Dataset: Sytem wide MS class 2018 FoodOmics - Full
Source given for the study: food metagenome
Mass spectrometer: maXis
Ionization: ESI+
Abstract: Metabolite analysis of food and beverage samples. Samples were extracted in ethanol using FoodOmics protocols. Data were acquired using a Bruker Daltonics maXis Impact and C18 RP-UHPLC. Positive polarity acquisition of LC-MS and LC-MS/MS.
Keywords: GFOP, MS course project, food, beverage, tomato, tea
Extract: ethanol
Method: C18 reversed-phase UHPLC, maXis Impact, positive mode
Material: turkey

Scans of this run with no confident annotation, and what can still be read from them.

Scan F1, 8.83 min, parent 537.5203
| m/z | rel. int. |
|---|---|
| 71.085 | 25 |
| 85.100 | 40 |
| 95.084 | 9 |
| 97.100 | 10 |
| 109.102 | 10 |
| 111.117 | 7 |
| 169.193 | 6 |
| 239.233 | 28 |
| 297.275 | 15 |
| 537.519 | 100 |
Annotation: Candidate ion formulas, none certain: C35H69O3+ (86% of fragment height). The first would be C35H68O3 as [M+H]+. Assuming C35H69O3+: main product ions: 297.275 C19H37O2+, 239.233 C16H31O+, 169.193 C12H25+, 111.117 C8H15+, 109.102 C8H13+, 97.100 C7H13+, 95.084 C7H11+, 85.100 C6H13+, 71.085 C5H11+.

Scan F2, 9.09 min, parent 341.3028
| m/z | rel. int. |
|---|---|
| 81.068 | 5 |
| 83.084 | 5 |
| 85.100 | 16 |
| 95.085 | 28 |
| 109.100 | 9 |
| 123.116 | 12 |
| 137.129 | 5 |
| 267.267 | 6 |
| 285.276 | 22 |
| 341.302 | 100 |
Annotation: Tentatively the lipid MG 18:0 (C21H42O4, [M+H-H2O]+). (p = 0.66).
Annotated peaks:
  m/z 341.302 precursor
  m/z 285.276 C18H37O2+ (C3H4O lost)
  m/z 267.267 C18H35O+ (C3H6O2 lost)
  m/z 123.116 C9H15+
  m/z 109.100 C8H13+
  m/z 95.085 C7H11+
  m/z 85.100 C6H13+
  m/z 83.084 C6H11+
  m/z 81.068 C6H9+

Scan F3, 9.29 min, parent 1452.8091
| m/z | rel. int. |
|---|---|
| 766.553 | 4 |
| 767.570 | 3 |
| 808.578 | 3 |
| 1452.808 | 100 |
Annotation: Composition C68H123N3NaO28+; not identified further. This ion alone may not settle the call.

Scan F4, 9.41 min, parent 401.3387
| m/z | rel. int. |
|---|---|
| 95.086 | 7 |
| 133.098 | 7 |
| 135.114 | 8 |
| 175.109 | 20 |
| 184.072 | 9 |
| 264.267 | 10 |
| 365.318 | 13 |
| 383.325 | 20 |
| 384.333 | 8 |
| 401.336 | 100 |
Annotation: Neutral losses: H2O to 383.325, 2 H2O to 365.318. Candidate ion formulas, none certain: C27H45O2+ (75% of fragment height). Assuming C27H45O2+: fragment formulas: 383.325 C27H43O+, 365.318 C27H41+, 175.109 C12H15O+, 95.086 C7H11+.

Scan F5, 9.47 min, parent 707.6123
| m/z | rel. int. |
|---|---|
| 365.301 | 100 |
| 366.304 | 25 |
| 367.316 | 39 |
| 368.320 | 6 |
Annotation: Best ion formula, uncertain: C42H84NaO6+. (p = 0.89)

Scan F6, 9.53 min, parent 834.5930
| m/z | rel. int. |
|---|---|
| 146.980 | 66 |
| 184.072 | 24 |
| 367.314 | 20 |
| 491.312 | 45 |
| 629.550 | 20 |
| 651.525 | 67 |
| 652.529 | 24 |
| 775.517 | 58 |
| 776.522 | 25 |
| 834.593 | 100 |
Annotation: Best ion formula, uncertain: C46H86NNaO8P+. Class: Glycerophospholipids. (p = 0.59).
Annotated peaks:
  m/z 834.593 precursor
  m/z 775.517 C43H77NaO8P+ (C3H9N lost)
  m/z 629.550 C41H73O4+
  m/z 491.312 C25H48O7P+
  m/z 146.980 C2H5NaO4P+

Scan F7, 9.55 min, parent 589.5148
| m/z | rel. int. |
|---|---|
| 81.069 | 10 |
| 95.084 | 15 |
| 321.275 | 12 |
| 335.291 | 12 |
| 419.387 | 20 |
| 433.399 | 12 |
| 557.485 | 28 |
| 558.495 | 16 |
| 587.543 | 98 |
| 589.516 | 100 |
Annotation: Best ion formula, uncertain: C38H69O4+. (p = 0.53).
Annotated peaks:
  m/z 589.516 precursor
  m/z 557.485 C37H65O3+ (CH4O lost)
  m/z 433.399 C29H53O2+
  m/z 419.387 C28H51O2+
  m/z 335.291 C22H39O2+
  m/z 321.275 C21H37O2+
  m/z 95.084 C7H11+
  m/z 81.069 C6H9+

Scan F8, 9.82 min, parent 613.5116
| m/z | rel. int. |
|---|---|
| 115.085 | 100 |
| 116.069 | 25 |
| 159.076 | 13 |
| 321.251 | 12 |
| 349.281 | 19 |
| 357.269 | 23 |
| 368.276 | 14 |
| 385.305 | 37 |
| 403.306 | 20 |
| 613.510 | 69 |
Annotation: By mass alone: 116.069 C5H10NO2+, 115.085 C5H11N2O+.
